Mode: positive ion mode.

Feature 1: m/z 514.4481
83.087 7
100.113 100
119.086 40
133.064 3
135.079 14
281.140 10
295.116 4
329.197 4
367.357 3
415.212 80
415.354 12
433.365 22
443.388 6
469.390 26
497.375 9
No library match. No formula scored well. Losses from the precursor: C2H7N to 469.390. Low-mass fragments fit 119.086 C9H11+, 100.113 C6H14N+. It comes off at 1.5 min.

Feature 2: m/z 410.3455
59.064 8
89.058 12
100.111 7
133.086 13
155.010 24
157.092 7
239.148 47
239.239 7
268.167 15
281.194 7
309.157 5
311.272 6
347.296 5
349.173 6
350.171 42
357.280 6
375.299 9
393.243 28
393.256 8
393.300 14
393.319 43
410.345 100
The ion is C21H48NO6+. This scan alone may not settle the call. It comes off at 1.4 min.

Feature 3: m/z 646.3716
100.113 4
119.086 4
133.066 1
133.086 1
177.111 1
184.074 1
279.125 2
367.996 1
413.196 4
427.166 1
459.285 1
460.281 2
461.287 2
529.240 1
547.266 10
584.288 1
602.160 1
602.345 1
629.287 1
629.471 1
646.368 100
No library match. No formula scored well. Low-mass fragments fit 119.086 C9H11+, 100.113 C6H14N+. It comes off at 1.4 min.

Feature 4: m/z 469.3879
83.086 2
85.033 2
121.100 3
133.101 2
145.102 3
197.135 3
263.235 3
275.277 2
291.228 9
309.241 4 C19H33O3+
327.246 3
349.162 7
349.344 3
367.361 13
379.324 3
391.357 4 C26H47O2+
397.345 10 C28H45O+
415.358 60 C28H47O2+
433.367 66 C28H49O3+
451.364 3
451.380 4 C28H51O4+
469.388 100 precursor
C28H53O5+; most likely C28H52O5 as [M+H]+. No structure assigned. It comes off at 1.5 min.

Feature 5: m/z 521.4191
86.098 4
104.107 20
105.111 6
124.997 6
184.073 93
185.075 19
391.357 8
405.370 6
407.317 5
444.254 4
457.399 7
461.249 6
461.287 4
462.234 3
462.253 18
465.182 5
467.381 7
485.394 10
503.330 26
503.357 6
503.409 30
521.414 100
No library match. No formula scored well. Losses from the precursor: H2O to 503.409. Low-mass fragments fit 104.107 C5H14NO+. Commonly read as 104.107 (choline), though other structures fit. It comes off at 1.5 min.

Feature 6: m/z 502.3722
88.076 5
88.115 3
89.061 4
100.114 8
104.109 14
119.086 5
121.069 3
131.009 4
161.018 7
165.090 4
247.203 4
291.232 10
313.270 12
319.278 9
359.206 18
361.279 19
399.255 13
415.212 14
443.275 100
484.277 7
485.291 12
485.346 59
The ion is C27H52NO7+. This scan alone may not settle the call. It comes off at 1.5 min.

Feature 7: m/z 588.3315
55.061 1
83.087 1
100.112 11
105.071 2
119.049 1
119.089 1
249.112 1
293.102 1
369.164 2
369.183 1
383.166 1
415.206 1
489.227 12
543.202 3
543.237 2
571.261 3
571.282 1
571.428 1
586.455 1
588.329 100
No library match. No formula scored well. Low-mass fragments fit 105.071 C8H9+, 100.112 C6H14N+. It comes off at 1.5 min.

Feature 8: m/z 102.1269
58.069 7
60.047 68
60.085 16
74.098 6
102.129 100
Ion formula probably C6H16N+. It comes off at 1.5 min.

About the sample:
Source: Homo sapiens
Study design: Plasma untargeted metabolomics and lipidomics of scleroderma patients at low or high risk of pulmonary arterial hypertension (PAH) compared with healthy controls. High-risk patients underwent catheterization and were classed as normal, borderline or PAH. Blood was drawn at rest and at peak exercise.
Sample: method: reversed-phase LC-MS, positive mode, QTOF; clinical group: scleroderma, low risk of PAH; treatment: peak exercise; material: plasma
Data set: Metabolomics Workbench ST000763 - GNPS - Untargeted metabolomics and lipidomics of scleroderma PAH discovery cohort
